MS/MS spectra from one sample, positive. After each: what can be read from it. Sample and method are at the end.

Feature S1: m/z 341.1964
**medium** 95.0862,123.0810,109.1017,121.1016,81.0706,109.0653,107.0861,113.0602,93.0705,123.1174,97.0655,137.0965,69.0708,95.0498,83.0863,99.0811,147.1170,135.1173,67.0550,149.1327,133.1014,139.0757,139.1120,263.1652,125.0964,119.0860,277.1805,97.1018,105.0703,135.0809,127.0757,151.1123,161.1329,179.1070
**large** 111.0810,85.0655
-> C18H29O6+; most likely C18H28O6 as [M+H]+. No structure assigned. Retention time: 13.9 min.
Fragment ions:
67.0550 C5H7+
69.0708 C5H9+
81.0706 C6H9+
83.0863 C6H11+
85.0655 C5H9O+
93.0705 C7H9+
95.0498 C6H7O+
95.0862 C7H11+
97.0655 C6H9O+
97.1018 C7H13+
99.0811 C6H11O+
105.0703 C8H9+
107.0861 C8H11+
109.0653 C7H9O+
109.1017 C8H13+
111.0810 C7H11O+
113.0602 C6H9O2+
119.0860 C9H11+
121.1016 C9H13+
123.0810 C8H11O+
123.1174 C9H15+
125.0964 C8H13O+
127.0757 C7H11O2+
133.1014 C10H13+
135.0809 C9H11O+
135.1173 C10H15+
137.0965 C9H13O+
139.0757 C8H11O2+
139.1120 C9H15O+
147.1170 C11H15+
149.1327 C11H17+
151.1123 C10H15O+
161.1329 C12H17+
179.1070 C11H15O2+
263.1652 C16H23O3+ loss of C2H6O3
277.1805 C17H25O3+ loss of CH2O2 + H2O

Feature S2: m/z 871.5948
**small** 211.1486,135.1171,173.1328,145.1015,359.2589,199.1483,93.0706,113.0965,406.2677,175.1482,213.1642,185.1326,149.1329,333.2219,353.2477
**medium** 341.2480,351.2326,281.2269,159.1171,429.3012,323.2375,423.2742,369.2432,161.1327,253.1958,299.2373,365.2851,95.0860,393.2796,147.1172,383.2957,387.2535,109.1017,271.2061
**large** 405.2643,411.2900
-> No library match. No confident formula. Low-mass fragments fit 161.1327 C12H17+, 159.1171 C12H15+, 147.1172 C11H15+, 109.1017 C8H13+, 95.0860 C7H11+. Retention time: 13.9 min.

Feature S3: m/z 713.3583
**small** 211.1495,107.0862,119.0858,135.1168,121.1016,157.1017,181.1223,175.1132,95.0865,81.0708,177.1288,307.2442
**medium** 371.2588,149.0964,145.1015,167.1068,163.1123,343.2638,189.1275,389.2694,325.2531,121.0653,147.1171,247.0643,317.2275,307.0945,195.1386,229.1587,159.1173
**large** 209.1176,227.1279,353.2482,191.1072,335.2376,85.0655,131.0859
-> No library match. Candidate ion formulas, none certain: C32H57O17+, score 0.48. Low-mass fragments fit 159.1173 C12H15+, 147.1171 C11H15+, 145.1015 C11H13+, 131.0859 C10H11+, 85.0655 C5H9O+. Retention time: 13.9 min.

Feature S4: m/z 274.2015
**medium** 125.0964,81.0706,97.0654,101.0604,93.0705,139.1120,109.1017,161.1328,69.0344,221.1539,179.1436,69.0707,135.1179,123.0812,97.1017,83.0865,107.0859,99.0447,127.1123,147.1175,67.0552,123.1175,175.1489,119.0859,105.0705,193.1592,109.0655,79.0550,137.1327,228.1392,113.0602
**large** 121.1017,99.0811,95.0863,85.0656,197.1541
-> C14H28NO4+; most likely C14H24O4 as [M+NH4]+. No structure assigned. Retention time: 14.0 min.
Fragment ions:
67.0552 C5H7+
69.0344 C4H5O+
69.0707 C5H9+
79.0550 C6H7+
81.0706 C6H9+
83.0865 C6H11+
85.0656 C5H9O+
93.0705 C7H9+
95.0863 C7H11+
97.0654 C6H9O+
97.1017 C7H13+
99.0447 C5H7O2+
99.0811 C6H11O+
101.0604 C5H9O2+
105.0705 C8H9+
107.0859 C8H11+
109.0655 C7H9O+
109.1017 C8H13+
113.0602 C6H9O2+
119.0859 C9H11+
121.1017 C9H13+
123.0812 C8H11O+
123.1175 C9H15+
125.0964 C8H13O+
127.1123 C8H15O+
135.1179 C10H15+
137.1327 C10H17+
139.1120 C9H15O+
147.1175 C11H15+
161.1328 C12H17+
175.1489 C13H19+ loss of CH9NO4
179.1436 C12H19O+ loss of C2H9NO3
193.1592 C13H21O+ loss of CH7NO3
197.1541 C12H21O2+ loss of C2H7NO2
221.1539 C14H21O2+ loss of 2 H2O + NH3

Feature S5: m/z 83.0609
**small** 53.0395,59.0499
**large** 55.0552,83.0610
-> C4H7N2+; most likely C4H6N2 as [M+H]+. No structure assigned. Retention time: 13.8 min.

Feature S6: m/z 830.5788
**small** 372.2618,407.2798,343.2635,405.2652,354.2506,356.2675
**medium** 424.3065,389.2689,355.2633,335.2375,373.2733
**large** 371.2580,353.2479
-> Tentative composition C48H80NO10+. This ion alone may not settle the call. Retention time: 14.2 min.
Fragment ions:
335.2375 C24H31O+
353.2479 C24H33O2+
355.2633 C24H35O2+
371.2580 C24H35O3+
373.2733 C24H37O3+
389.2689 C24H37O4+
424.3065 C24H42NO5+

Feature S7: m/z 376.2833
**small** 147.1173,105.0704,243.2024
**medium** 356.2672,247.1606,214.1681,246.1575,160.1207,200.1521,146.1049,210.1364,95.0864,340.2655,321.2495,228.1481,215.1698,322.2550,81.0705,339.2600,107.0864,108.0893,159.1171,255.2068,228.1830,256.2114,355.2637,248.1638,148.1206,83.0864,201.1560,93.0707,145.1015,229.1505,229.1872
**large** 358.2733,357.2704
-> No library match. No confident formula. Precursor loses H2O to 358.2733. Low-mass fragments fit 159.1171 C12H15+, 145.1015 C11H13+, 107.0864 C8H11+, 95.0864 C7H11+, 93.0707 C7H9+, 83.0864 C6H11+, 81.0705 C6H9+. Retention time: 14.1 min.

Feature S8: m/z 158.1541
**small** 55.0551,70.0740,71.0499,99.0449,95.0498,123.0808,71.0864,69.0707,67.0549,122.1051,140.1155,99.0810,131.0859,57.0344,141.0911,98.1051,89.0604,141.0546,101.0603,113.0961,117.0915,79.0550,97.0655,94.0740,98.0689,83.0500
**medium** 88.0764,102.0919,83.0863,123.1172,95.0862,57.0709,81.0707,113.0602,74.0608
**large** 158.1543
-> C9H20NO+; most likely C9H19NO as [M+H]+. No structure assigned. Retention time: 13.9 min.
Fragment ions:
55.0551 C4H7+
57.0344 C3H5O+
57.0709 C4H9+
67.0549 C5H7+ loss of C4H13NO
69.0707 C5H9+ loss of C4H11NO
71.0499 C4H7O+ loss of C5H13N
71.0864 C5H11+ loss of C4H9NO
74.0608 C3H8NO+ loss of C6H12
79.0550 C6H7+ loss of C3H13NO
81.0707 C6H9+ loss of C3H11NO
83.0500 C5H7O+ loss of C4H13N
83.0863 C6H11+ loss of C3H9NO
88.0764 C4H10NO+ loss of C5H10
95.0862 C7H11+ loss of C2H9NO
99.0810 C6H11O+ loss of C3H9N
102.0919 C5H12NO+ loss of C4H8
113.0961 C7H13O+ loss of C2H7N
123.1172 C9H15+ loss of H2O + NH3
158.1543 C9H20NO+ (precursor)

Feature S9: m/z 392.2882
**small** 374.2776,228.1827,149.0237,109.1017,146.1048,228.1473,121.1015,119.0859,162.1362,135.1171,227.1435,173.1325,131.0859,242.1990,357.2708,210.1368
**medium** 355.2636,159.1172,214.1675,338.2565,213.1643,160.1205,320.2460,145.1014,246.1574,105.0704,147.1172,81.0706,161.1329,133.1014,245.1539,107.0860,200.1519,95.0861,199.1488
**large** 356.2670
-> Composition C24H39O4+; not identified further. What was isolated is the M+1 isotope of that ion. Retention time: 14.2 min.

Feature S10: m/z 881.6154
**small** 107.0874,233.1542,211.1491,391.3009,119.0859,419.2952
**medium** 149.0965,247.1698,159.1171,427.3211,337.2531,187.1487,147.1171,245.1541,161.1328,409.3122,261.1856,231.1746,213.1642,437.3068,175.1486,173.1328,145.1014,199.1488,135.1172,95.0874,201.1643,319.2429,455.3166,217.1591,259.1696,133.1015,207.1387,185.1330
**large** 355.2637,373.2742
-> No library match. No confident formula. Low-mass fragments fit 173.1328 C13H17+, 161.1328 C12H17+, 159.1171 C12H15+, 147.1171 C11H15+, 145.1014 C11H13+, 135.1172 C10H15+, 133.1015 C10H13+. Retention time: 14.0 min.

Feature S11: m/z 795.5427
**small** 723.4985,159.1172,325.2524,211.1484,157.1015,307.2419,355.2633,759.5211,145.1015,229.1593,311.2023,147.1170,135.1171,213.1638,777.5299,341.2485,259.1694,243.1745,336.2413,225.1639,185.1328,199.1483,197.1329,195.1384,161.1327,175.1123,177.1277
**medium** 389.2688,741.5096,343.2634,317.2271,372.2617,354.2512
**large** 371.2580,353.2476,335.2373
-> Tentative composition C48H75O9+. This ion alone may not settle the call. Retention time: 14.1 min.
Fragment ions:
317.2271 C24H29+
335.2373 C24H31O+
343.2634 C23H35O2+
353.2476 C24H33O2+
371.2580 C24H35O3+
389.2688 C24H37O4+
723.4985 C48H67O5+ loss of H8O4
741.5096 C48H69O6+ loss of 3 H2O

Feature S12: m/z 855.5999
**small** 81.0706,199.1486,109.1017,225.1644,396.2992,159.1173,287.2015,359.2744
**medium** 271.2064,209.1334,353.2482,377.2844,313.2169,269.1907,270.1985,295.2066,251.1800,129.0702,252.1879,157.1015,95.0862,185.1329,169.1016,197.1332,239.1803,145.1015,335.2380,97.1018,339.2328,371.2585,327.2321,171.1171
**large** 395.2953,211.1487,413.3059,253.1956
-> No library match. No confident formula. Low-mass fragments fit 171.1171 C13H15+, 169.1016 C13H13+, 157.1015 C12H13+, 145.1015 C11H13+, 129.0702 C10H9+, 97.1018 C7H13+, 95.0862 C7H11+. Retention time: 13.9 min.

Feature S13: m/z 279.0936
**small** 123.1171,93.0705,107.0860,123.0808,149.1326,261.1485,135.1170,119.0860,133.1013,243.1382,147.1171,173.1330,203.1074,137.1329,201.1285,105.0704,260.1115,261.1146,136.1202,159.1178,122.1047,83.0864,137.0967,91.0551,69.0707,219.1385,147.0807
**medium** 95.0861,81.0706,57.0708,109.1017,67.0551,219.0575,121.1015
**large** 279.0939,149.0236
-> Tentative composition C18H16OP+. The call may need more than this one scan. Retention time: 14.2 min.

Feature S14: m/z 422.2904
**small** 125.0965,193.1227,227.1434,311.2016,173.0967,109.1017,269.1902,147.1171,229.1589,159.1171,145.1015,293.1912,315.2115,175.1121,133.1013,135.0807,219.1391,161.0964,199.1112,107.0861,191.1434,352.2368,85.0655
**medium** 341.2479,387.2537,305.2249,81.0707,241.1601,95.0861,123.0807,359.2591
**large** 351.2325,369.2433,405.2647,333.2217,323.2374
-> Tentatively 3a-7,12-diketo-cholanic-acid, CC(CCC(=O)O)C1CCC2C3C(=O)CC4CC(O)CCC4(C)C3CC(=O)C12C or a related isomer (C24H36O5, [M+NH4]+). Class: Steroids and steroid derivatives. Retention time: 14.2 min.
Candidates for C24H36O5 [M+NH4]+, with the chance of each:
3a-7,12-diketo-cholanic-acid, CC(CCC(=O)O)C1CCC2C3C(=O)CC4CC(O)CCC4(C)C3CC(=O)C12C: 0.31
other: 0.69
Fragment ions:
81.0707 C6H9+
95.0861 C7H11+
109.1017 C8H13+
123.0807 C8H11O+
125.0965 C8H13O+
147.1171 C11H15+
173.0967 C12H13O+
193.1227 C12H17O2+
227.1434 C16H19O+
229.1589 C16H21O+
311.2016 C21H27O2+
323.2374 C23H31O+ loss of CH9NO4
333.2217 C24H29O+ loss of H11NO4
341.2479 C23H33O2+ loss of CH7NO3
351.2325 C24H31O2+ loss of H9NO3
359.2591 C23H35O3+ loss of CH5NO2
369.2433 C24H33O3+ loss of 2 H2O + NH3
387.2537 C24H35O4+ loss of H2O + NH3
405.2647 C24H37O5+ loss of NH3

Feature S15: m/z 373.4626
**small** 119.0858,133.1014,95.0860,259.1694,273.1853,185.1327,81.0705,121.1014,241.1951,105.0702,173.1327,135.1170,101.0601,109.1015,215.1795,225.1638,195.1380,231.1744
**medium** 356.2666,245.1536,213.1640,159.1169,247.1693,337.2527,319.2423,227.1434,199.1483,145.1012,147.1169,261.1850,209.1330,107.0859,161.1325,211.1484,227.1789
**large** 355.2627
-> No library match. No confident formula. Low-mass fragments fit 161.1325 C12H17+, 159.1169 C12H15+, 147.1169 C11H15+, 145.1012 C11H13+, 107.0859 C8H11+. Retention time: 14.0 min.

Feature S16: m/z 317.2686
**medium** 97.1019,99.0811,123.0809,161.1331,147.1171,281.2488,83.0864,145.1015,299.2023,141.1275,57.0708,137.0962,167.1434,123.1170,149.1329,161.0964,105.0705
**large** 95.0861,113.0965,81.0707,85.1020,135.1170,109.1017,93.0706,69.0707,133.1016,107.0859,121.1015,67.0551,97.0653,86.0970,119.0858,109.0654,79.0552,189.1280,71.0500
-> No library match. No confident formula. Precursor loses 2 H2O to 281.2488. Low-mass fragments fit 109.1017 C8H13+, 109.0654 C7H9O+, 107.0859 C8H11+, 105.0705 C8H9+, 99.0811 C6H11O+, 97.1019 C7H13+, 95.0861 C7H11+, 93.0706 C7H9+, 86.0970 C5H12N+, 85.1020 C6H13+, 83.0864 C6H11+, 81.0707 C6H9+, 79.0552 C6H7+, 71.0500 C4H7O+, 69.0707 C5H9+, 67.0551 C5H7+, 57.0708 C4H9+. Commonly read as 86.0970 (leucine or isoleucine immonium), though other structures fit. Retention time: 14.0 min.

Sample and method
Organism: Mus musculus
MS platform: Q-Exactive
Study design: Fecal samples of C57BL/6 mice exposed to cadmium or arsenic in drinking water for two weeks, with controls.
Sample: medium: drinking water; method: nanoLC Q-Exactive positive DDA; time: 2 weeks exposure; material: feces; strain: C57BL/6
Title: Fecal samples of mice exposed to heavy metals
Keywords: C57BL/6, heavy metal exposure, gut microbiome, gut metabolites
